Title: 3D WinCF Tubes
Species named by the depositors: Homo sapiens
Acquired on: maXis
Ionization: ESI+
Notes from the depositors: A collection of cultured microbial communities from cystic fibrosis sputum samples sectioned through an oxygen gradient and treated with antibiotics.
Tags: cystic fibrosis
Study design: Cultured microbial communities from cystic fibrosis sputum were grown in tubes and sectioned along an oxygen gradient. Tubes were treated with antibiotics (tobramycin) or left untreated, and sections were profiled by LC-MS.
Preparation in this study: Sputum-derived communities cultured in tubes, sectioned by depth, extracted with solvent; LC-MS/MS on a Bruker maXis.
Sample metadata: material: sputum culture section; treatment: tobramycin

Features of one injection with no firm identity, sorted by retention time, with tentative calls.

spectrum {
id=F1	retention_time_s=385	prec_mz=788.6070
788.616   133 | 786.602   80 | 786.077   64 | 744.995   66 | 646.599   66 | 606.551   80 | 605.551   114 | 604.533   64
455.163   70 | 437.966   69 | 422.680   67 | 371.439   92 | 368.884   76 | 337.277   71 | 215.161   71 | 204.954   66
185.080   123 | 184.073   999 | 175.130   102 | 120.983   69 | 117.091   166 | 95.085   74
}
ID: Tentative composition C44H85NO8P+. What was isolated is the M+2 isotope of that ion.

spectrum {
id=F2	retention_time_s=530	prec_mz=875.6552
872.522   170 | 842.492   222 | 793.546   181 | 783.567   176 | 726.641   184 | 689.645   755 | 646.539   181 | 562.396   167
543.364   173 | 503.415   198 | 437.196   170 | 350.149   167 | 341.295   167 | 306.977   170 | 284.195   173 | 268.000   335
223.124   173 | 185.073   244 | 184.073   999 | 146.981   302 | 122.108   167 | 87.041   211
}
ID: Tentatively the lipid PS 42:1 (C48H92NO10P, [M+H]+). What was isolated is the M+1 isotope of that ion.

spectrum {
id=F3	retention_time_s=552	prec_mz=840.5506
840.542   61 C47H80NNaO8P+ precursor | 838.557   93 | 783.568   142 | 782.568   170 | 780.487   50 C44H72NNaO7P+ (loss of C3H8O) | 703.654   60 | 703.428   71 | 698.502   48
656.501   51 | 655.487   55 | 600.510   54 | 554.490   49 | 305.975   93 C10H6NNaO7P+ | 273.994   49 | 207.100   53 | 185.075   111
184.116   83 | 184.073   999 | 161.080   46 C7H13O4+ | 149.129   58 | 86.095   50 C5H12N+ | 63.969   46
}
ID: Tentative composition C47H80NNaO8P+.

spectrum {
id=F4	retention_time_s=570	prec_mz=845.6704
843.639   48 | 842.504   48 | 841.517   48 | 807.997   84 | 788.618   53 C44H87NO8P+ (loss of C3H7N) | 782.570   69 | 760.594   46 C46H83NO5P+ (loss of CH11NO3) | 662.636   68
661.610   62 | 577.520   101 | 554.546   45 C35H72NO3+ | 535.455   46 | 501.289   46 | 299.304   45 C18H39N2O+ | 186.080   46 | 185.077   114
184.112   48 C13H14N+ | 184.073   999 | 167.112   52 | 163.150   49 | 155.015   48 | 134.963   45
}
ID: C47H94N2O8P+; most likely C47H90NO8P as [M+NH4]+. No structure assigned.

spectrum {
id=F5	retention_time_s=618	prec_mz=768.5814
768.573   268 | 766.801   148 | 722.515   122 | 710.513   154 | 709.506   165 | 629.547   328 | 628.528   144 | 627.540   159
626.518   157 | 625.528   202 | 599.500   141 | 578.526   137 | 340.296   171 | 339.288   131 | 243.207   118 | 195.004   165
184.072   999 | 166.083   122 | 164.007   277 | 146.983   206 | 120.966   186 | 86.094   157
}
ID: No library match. Formula: undetermined. Losses from the precursor: C3H9N to 709.506.

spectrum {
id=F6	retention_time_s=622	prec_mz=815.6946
811.630   80 | 811.507   65 | 629.642   49 | 563.382   49 | 505.348   50 | 388.185   64 | 331.215   51 | 265.272   92
247.214   52 | 207.998   66 C5H7NO6P+ | 185.079   120 | 184.214   47 | 184.073   999 | 154.009   50 | 153.132   52 | 146.982   81 C4H4O4P+
146.902   47 | 124.998   54 C4HN2O3+ | 115.074   83 C6H11O2+ | 100.098   53 | 87.043   48 C4H7O2+ | 72.017   48
}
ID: Probably SM 42:1;O2, C47H95N2O6P, as [M+H]+.

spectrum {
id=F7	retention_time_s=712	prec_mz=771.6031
771.608   395 | 769.683   94 | 620.536   90 | 577.511   156 | 491.351   78 C26H52O6P+ | 489.351   100 | 477.361   85 | 367.255   82
341.293   89 | 288.832   82 | 271.112   87 C20H15O+ | 200.150   85 | 194.999   94 | 185.159   95 | 185.078   91 | 184.109   79 C6H19NO3P+
184.073   999 | 183.050   81 | 150.131   90 | 107.085   75 C8H11+ | 100.072   86 | 95.092   100
}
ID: Tentative composition C43H84N2O7P+.

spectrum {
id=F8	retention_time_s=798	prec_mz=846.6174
808.002   421 | 788.635   195 | 783.571   157 | 782.569   373 | 662.617   354 | 661.612   727 C43H81O4+ | 636.362   134 | 426.816   119
397.367   128 C25H49O3+ | 285.248   119 | 232.905   145 | 226.952   130 | 218.048   124 | 185.067   237 | 184.101   134 | 184.071   999
183.893   126 | 149.129   193 | 146.981   310 | 125.000   126 C2H6O4P+ | 109.100   237 C8H13+ | 104.926   126
}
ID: Probably PS 40:1, C46H88NO10P, as [M+H]+.

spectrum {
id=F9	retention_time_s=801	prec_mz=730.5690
668.486   195 | 591.566   162 C39H75O3+ | 591.530   202 C38H71O4+ | 590.554   138 | 589.565   249 C36H78O3P+ | 511.694   162 | 392.293   129 | 366.147   136
339.289   497 C21H39O3+ | 337.271   251 C21H37O3+ | 315.236   164 | 307.302   211 | 293.873   127 | 282.287   136 | 245.238   143 | 231.052   152
221.120   134 | 185.075   150 | 184.072   999 | 166.078   164 | 146.981   166 | 140.070   141 C7H10NO2+
}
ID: Tentative composition C41H81NO7P+.
